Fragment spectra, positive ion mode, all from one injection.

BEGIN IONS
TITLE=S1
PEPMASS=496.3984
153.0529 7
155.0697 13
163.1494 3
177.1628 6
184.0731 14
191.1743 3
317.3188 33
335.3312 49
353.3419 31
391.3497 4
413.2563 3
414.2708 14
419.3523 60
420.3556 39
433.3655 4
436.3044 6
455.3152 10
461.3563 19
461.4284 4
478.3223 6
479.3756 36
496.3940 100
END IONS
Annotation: Low-mass fragments fit 163.1494 C12H19+. Formula: undetermined. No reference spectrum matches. Eluted at 5.0 min.

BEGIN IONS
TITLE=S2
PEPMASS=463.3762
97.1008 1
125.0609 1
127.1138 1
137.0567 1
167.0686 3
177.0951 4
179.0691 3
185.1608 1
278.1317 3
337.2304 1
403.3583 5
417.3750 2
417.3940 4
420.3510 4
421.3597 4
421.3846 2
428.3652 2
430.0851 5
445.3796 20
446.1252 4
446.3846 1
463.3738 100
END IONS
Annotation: Losses from the precursor: C2H4O2 to 403.3583. Low-mass fragments fit 125.0609 C7H9O2+, 97.1008 C7H13+. Formula: undetermined. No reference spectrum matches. Eluted at 5.1 min.

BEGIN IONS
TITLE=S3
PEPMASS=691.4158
301.1401 30 C16H22NaO4+
413.2666 100
691.4150 45 C40H60NaO8+ precursor
END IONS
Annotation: Tentative composition C40H60NaO8+. A better scan would help confirm this. Estimated probability 0.81. Eluted at 5.1 min.

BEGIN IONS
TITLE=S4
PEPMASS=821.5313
339.2902 78 C21H39O3+
385.2736 48
649.5176 4
762.4777 3
803.5187 8 C46H76O9P+ loss of H2O
821.5373 100 C46H78O10P+ precursor
END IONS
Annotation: Tentative composition C46H78O10P+. Eluted at 5.1 min.

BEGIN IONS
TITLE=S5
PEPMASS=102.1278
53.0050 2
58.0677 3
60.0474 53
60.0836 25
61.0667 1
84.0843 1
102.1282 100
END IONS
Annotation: Tentative composition C6H16N+. Eluted at 5.1 min.

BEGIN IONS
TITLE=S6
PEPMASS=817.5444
163.1104 3
184.0741 2
219.1732 8
340.2972 1
341.2982 1
363.2770 1
470.2284 2 C25H32N3O6+
526.2848 1
576.2689 11 C32H38N3O7+
632.3318 18 C36H46N3O7+
670.4017 1
688.3954 41 C40H54N3O7+
744.4633 12 C44H62N3O7+ loss of C4H11N
759.5729 2
799.5834 1
800.5269 4 C48H70N3O7+ loss of NH3
817.5522 100 C48H73N4O7+ precursor
END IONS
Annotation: Tentative composition C48H73N4O7+. A better scan would help confirm this. Estimated probability 0.66. Eluted at 5.1 min.

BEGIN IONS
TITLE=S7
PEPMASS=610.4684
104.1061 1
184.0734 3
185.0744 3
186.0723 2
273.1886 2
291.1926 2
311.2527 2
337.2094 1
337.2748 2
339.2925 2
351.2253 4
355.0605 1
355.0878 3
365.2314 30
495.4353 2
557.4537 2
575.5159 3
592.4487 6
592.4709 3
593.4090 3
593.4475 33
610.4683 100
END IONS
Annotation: Tentative composition C35H64NO7+. A better scan would help confirm this. Eluted at 5.1 min.

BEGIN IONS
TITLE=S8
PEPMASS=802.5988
184.0736 66 C5H15NO4P+
784.5872 100 C44H83NO8P+ loss of H2O
END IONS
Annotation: Ion C44H85NO9P+, likely [M+H]+ of C44H84NO9P; structure open. Estimated probability 0.73. Eluted at 5.1 min.

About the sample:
Organism or sample type: Mus musculus
Genotype: wild type
Material: liver
Medium: high fat diet for 10 weeks
Method: QTOF positive mode
Title: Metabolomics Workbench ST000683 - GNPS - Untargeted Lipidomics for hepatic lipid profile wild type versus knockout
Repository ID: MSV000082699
